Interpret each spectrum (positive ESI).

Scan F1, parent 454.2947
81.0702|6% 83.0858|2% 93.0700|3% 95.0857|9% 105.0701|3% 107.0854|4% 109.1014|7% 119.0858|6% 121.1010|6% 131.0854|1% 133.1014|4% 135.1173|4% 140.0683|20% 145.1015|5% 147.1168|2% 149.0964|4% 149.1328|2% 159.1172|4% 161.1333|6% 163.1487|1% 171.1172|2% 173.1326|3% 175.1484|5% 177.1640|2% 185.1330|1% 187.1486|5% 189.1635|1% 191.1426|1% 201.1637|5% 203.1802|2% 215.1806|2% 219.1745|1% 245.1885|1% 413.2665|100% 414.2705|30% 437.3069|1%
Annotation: Candidate ion formulas, none certain: C21H45NO7P+ (83% of fragment height). Fragments with one fitting formula: 161.1333 C12H17+, 121.1010 C9H13+, 119.0858 C9H11+, 109.1014 C8H13+, 95.0857 C7H11+, 81.0702 C6H9+. Elutes at 4.8 min.

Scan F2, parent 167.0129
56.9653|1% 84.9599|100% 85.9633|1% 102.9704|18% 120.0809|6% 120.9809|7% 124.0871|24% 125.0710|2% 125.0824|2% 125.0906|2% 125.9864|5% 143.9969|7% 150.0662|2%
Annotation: Reads as calcium adduct ion (CaC5H7N2O2+). Elutes at 4.8 min.

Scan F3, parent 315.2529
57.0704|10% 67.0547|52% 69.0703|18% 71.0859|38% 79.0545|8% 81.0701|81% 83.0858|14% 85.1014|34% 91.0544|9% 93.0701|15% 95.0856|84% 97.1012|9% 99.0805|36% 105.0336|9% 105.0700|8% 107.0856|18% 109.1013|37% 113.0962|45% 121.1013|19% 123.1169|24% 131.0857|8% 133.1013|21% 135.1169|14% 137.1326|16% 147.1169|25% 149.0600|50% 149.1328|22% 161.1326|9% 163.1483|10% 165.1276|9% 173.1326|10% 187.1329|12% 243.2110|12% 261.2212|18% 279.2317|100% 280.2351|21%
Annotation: Likely formula C18H34O4 ([M+H]+, ion C18H35O4+). Class: Fatty Acyls. Elutes at 4.8 min.
Fragment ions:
  57.0704 = C4H9+
  67.0547 = C5H7+
  69.0703 = C5H9+
  71.0859 = C5H11+
  79.0545 = C6H7+
  81.0701 = C6H9+
  83.0858 = C6H11+
  85.1014 = C6H13+
  91.0544 = C7H7+
  93.0701 = C7H9+
  95.0856 = C7H11+
  97.1012 = C7H13+
  99.0805 = C6H11O+
  105.0336 = C7H5O+
  105.0700 = C8H9+
  107.0856 = C8H11+
  109.1013 = C8H13+
  113.0962 = C7H13O+
  121.1013 = C9H13+
  123.1169 = C9H15+
  131.0857 = C10H11+
  133.1013 = C10H13+
  135.1169 = C10H15+
  137.1326 = C10H17+
  147.1169 = C11H15+
  149.1328 = C11H17+
  161.1326 = C12H17+
  163.1483 = C12H19+
  165.1276 = C11H17O+
  173.1326 = C13H17+
  187.1329 = C10H19O3+
  243.2110 = C18H27+
  261.2212 = C18H29O+
  279.2317 = C18H31O2+

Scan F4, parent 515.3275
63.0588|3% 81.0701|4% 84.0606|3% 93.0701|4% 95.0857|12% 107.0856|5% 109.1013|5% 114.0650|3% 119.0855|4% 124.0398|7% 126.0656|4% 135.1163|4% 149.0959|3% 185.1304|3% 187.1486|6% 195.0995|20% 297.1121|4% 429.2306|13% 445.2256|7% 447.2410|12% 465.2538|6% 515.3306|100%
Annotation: Fragments with one fitting formula: 135.1163 C10H15+, 126.0656 C5H8N3O+, 124.0398 C6H6NO2+, 119.0855 C9H11+, 109.1013 C8H13+, 107.0856 C8H11+, 95.0857 C7H11+, 93.0701 C7H9+, 81.0701 C6H9+. Elutes at 4.8 min.

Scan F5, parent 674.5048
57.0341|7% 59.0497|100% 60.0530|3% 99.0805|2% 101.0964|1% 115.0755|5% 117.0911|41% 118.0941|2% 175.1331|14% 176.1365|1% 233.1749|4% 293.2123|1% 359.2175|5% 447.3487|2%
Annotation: Likely PPG (11), CC(O)COC(C)COC(C)COC(C)COC(C)COC(C)COC(C)COC(C)COC(C)COC(C)COC(C)CO (C33H68O12, [M+NH4]+). Class: Organooxygen compounds. Elutes at 4.8 min.
Fragment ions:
  57.0341 = C3H5O+
  59.0497 = C3H7O+
  115.0755 = C6H11O2+
  117.0911 = C6H13O2+
  175.1331 = C9H19O3+
  233.1749 = C12H25O4+
Ranked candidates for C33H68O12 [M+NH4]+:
  PPG (11), CC(O)COC(C)COC(C)COC(C)COC(C)COC(C)COC(C)COC(C)COC(C)COC(C)COC(C)CO (84%)
  something else (16%)

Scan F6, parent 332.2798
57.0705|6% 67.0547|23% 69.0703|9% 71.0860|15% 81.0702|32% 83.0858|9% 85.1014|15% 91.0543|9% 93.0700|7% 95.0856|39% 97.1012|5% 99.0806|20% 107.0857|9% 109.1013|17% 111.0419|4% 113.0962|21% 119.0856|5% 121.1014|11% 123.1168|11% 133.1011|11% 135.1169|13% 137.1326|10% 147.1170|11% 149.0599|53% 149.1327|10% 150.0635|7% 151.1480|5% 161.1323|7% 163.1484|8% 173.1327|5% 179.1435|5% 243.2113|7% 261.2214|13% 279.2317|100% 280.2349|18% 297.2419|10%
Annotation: Likely formula C18H34O4 ([M+NH4]+, ion C18H38NO4+). Elutes at 4.8 min.
Fragment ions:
  57.0705 = C4H9+
  67.0547 = C5H7+
  69.0703 = C5H9+
  71.0860 = C5H11+
  81.0702 = C6H9+
  83.0858 = C6H11+
  85.1014 = C6H13+
  91.0543 = C7H7+
  93.0700 = C7H9+
  95.0856 = C7H11+
  97.1012 = C7H13+
  99.0806 = C6H11O+
  107.0857 = C8H11+
  109.1013 = C8H13+
  113.0962 = C7H13O+
  119.0856 = C9H11+
  121.1014 = C9H13+
  123.1168 = C9H15+
  133.1011 = C10H13+
  135.1169 = C10H15+
  137.1326 = C10H17+
  147.1170 = C11H15+
  149.1327 = C11H17+
  151.1480 = C11H19+
  161.1323 = C12H17+
  163.1484 = C12H19+
  173.1327 = C13H17+
  179.1435 = C12H19O+
  243.2113 = C18H27+
  261.2214 = C18H29O+
  279.2317 = C18H31O2+
  297.2419 = C18H33O3+

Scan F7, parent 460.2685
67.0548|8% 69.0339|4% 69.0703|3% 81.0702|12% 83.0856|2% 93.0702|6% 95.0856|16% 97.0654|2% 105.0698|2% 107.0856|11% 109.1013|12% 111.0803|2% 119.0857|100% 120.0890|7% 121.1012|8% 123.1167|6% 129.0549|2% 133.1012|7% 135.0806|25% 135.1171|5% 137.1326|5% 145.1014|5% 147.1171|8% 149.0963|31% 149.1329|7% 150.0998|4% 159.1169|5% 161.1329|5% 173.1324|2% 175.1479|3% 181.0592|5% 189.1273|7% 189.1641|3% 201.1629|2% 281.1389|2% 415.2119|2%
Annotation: Likely formula C26H34O6 ([M+NH4]+, ion C26H38NO6+). Elutes at 4.9 min.
Fragment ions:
  67.0548 = C5H7+
  69.0339 = C4H5O+
  81.0702 = C6H9+
  93.0702 = C7H9+
  95.0856 = C7H11+
  107.0856 = C8H11+
  109.1013 = C8H13+
  119.0857 = C9H11+
  121.1012 = C9H13+
  123.1167 = C9H15+
  133.1012 = C10H13+
  135.0806 = C9H11O+
  135.1171 = C10H15+
  137.1326 = C10H17+
  145.1014 = C11H13+
  147.1171 = C11H15+
  149.0963 = C10H13O+
  149.1329 = C11H17+
  159.1169 = C12H15+
  161.1329 = C12H17+
  189.1273 = C13H17O+

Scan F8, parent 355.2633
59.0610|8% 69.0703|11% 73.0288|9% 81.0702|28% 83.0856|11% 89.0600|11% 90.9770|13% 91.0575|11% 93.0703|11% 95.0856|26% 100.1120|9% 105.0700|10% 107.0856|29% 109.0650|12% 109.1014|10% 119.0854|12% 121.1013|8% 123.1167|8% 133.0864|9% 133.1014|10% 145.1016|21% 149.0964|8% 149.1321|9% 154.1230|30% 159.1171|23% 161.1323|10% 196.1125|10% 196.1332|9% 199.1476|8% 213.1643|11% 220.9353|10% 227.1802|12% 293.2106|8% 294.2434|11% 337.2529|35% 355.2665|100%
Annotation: Precursor loses H2O to 337.2529. Fragments with one fitting formula: 161.1323 C12H17+, 159.1171 C12H15+, 154.1230 C9H16NO+, 149.1321 C11H17+, 149.0964 C10H13O+, 145.1016 C11H13+, 133.1014 C10H13+, 133.0864 C6H13O3+, 123.1167 C9H15+, 121.1013 C9H13+, 119.0854 C9H11+, 109.1014 C8H13+, 109.0650 C7H9O+, 107.0856 C8H11+, 105.0700 C8H9+, 100.1120 C6H14N+, 95.0856 C7H11+, 93.0703 C7H9+, 89.0600 C4H9O2+, 83.0856 C6H11+, 81.0702 C6H9+, 73.0288 C3H5O2+, 69.0703 C5H9+, 59.0610 C2H7N2+. Commonly read as 133.0864 (polyethylene glycol unit), 89.0600 (polyethylene glycol unit), though other structures fit. Elutes at 4.9 min.

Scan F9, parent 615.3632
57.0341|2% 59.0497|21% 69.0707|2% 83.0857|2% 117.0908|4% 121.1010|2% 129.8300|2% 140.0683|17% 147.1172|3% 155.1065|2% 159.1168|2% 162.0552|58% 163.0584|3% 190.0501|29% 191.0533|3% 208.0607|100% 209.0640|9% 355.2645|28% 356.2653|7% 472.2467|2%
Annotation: Ion formula probably C34H51N2O8+. Class: Steroids and steroid derivatives. Elutes at 4.9 min.
Fragment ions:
  59.0497 = C3H7O+
  162.0552 = C9H8NO2+
  190.0501 = C10H8NO3+
  208.0607 = C10H10NO4+
  355.2645 = C24H35O2+

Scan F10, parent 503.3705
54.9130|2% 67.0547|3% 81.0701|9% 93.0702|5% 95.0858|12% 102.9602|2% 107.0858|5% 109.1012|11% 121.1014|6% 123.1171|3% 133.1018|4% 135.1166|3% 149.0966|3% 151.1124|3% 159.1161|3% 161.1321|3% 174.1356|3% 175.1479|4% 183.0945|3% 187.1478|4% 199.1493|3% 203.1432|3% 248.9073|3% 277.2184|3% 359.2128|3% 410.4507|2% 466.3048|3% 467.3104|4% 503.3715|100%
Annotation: Ion formula probably C31H51O5+. This scan alone may not settle the call. Elutes at 4.9 min.
Fragment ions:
  67.0547 = C5H7+
  81.0701 = C6H9+
  93.0702 = C7H9+
  95.0858 = C7H11+
  107.0858 = C8H11+
  109.1012 = C8H13+
  121.1014 = C9H13+
  123.1171 = C9H15+
  133.1018 = C10H13+
  135.1166 = C10H15+
  149.0966 = C10H13O+
  151.1124 = C10H15O+
  159.1161 = C12H15+
  161.1321 = C12H17+
  175.1479 = C13H19+
  187.1478 = C14H19+
  199.1493 = C15H19+
  203.1432 = C14H19O+
  503.3715 = C31H51O5+ (precursor)

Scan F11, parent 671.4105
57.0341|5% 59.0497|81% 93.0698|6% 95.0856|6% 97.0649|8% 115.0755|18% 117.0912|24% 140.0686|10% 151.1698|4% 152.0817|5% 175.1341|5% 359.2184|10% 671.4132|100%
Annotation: Ion formula probably C37H60NaO9+. This ion alone may not settle the call. Elutes at 4.9 min.
Fragment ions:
  57.0341 = C3H5O+
  59.0497 = C3H7O+
  93.0698 = C7H9+
  95.0856 = C7H11+
  97.0649 = C6H9O+
  115.0755 = C6H11O2+
  117.0912 = C6H13O2+
  359.2184 = C20H32NaO4+
  671.4132 = C37H60NaO9+ (precursor)

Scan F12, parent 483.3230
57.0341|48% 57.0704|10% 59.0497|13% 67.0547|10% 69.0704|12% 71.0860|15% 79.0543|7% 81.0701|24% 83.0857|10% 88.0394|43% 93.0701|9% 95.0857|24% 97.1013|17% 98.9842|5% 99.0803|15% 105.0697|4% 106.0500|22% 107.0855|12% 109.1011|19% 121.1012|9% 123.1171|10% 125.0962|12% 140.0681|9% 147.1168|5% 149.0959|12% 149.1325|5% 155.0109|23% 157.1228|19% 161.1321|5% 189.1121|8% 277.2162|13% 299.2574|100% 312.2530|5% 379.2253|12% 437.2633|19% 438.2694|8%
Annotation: Candidate ion formulas, none certain: C29H43N2O4+ (90% of fragment height). Fragments with one fitting formula: 161.1321 C12H17+, 157.1228 C9H17O2+, 149.1325 C11H17+, 125.0962 C8H13O+, 123.1171 C9H15+, 121.1012 C9H13+, 109.1011 C8H13+, 107.0855 C8H11+, 106.0500 C3H8NO3+, 97.1013 C7H13+, 95.0857 C7H11+, 93.0701 C7H9+, 88.0394 C3H6NO2+, 83.0857 C6H11+, 81.0701 C6H9+, 79.0543 C6H7+, 71.0860 C5H11+, 69.0704 C5H9+, 67.0547 C5H7+, 59.0497 C3H7O+, 57.0704 C4H9+, 57.0341 C3H5O+. Elutes at 4.9 min.

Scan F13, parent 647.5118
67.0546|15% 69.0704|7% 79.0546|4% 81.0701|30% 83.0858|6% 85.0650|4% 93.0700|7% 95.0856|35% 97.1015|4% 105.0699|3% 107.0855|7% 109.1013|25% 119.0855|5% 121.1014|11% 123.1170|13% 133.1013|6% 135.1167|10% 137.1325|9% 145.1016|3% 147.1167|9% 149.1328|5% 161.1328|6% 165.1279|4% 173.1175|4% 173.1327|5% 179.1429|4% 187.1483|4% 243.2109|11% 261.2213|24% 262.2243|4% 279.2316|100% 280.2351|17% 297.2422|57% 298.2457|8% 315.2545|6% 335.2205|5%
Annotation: Ion formula probably C36H71O9+. This ion alone may not settle the call. Elutes at 4.9 min.
Fragment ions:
  67.0546 = C5H7+
  69.0704 = C5H9+
  81.0701 = C6H9+
  83.0858 = C6H11+
  93.0700 = C7H9+
  95.0856 = C7H11+
  107.0855 = C8H11+
  109.1013 = C8H13+
  119.0855 = C9H11+
  121.1014 = C9H13+
  123.1170 = C9H15+
  133.1013 = C10H13+
  135.1167 = C10H15+
  137.1325 = C10H17+
  147.1167 = C11H15+
  149.1328 = C11H17+
  161.1328 = C12H17+
  173.1175 = C9H17O3+
  173.1327 = C13H17+
  179.1429 = C12H19O+
  243.2109 = C18H27+
  261.2213 = C18H29O+
  279.2316 = C18H31O2+
  297.2422 = C18H33O3+
  315.2545 = C18H35O4+
  335.2205 = C20H31O4+

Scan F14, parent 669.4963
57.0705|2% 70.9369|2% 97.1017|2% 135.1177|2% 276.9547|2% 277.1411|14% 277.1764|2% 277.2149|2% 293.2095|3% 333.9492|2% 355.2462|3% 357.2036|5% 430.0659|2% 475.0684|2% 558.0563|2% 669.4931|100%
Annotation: Fragments with one fitting formula: 135.1177 C10H15+, 97.1017 C7H13+, 57.0705 C4H9+. Elutes at 4.9 min.

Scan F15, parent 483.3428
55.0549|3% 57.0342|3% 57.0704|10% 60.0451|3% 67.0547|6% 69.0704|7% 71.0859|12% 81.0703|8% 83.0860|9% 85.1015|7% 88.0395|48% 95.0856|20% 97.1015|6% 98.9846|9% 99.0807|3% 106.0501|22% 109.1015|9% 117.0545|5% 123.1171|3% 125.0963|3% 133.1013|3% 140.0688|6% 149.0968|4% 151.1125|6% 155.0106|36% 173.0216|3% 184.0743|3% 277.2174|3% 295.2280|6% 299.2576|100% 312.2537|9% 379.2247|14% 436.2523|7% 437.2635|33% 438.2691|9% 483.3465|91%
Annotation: Fragments with one fitting formula: 151.1125 C10H15O+, 109.1015 C8H13+, 106.0501 C3H8NO3+, 97.1015 C7H13+, 95.0856 C7H11+, 88.0395 C3H6NO2+, 85.1015 C6H13+, 83.0860 C6H11+, 81.0703 C6H9+, 71.0859 C5H11+, 69.0704 C5H9+, 67.0547 C5H7+, 57.0704 C4H9+. Elutes at 5.0 min.

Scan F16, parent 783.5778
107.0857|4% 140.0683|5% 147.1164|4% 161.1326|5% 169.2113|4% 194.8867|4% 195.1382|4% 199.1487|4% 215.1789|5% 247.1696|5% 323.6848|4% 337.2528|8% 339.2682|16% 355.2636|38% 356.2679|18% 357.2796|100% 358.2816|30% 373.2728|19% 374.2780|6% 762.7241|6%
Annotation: [M+H]+ of C48H78O8; a weak lead is CC(CCC(=O)O)C1CCC2C3C(O)CC4CC(OC(=O)CCC(C)C5CCC6C7C(O)CC8CC(O)CCC8(C)C7CC(O)C56C)CCC4(C)C3CCC12C or something close to it. Elutes at 5.0 min.
Fragment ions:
  161.1326 = C12H17+
  195.1382 = C12H19O2+
  215.1789 = C16H23+
  247.1696 = C16H23O2+
  337.2528 = C24H33O+
  339.2682 = C24H35O+
  355.2636 = C24H35O2+
  357.2796 = C24H37O2+
  373.2728 = C24H37O3+
Ranked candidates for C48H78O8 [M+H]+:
  CC(CCC(=O)O)C1CCC2C3C(O)CC4CC(OC(=O)CCC(C)C5CCC6C7C(O)CC8CC(O)CCC8(C)C7CC(O)C56C)CCC4(C)C3CCC12C (38%)
  CC(CCC(=O)OC1CCC2(C)C(C1)CC(O)C1C2CC(O)C2(C)C(C(C)CCC(=O)O)CCC12)C1CCC2C3CCC4CC(O)CCC4(C)C3CC(O)C12C (10%)
  CC(CCC(=O)OC1CCC2(C)C(C1)CC(O)C1C2CC(O)C2(C)C(C(C)CCC(=O)O)CCC12)C1CCC2C3C(O)CC4CC(O)CCC4(C)C3CCC12C (7%)
  something else (45%)

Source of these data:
Organism: Mus musculus
MS platform: Q Exactive
Sample metadata: strain: C57BL/6N; material: feces; method: C18 UHPLC, Q Exactive, positive mode
Data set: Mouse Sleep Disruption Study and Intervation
Tags: Sleep Disruption
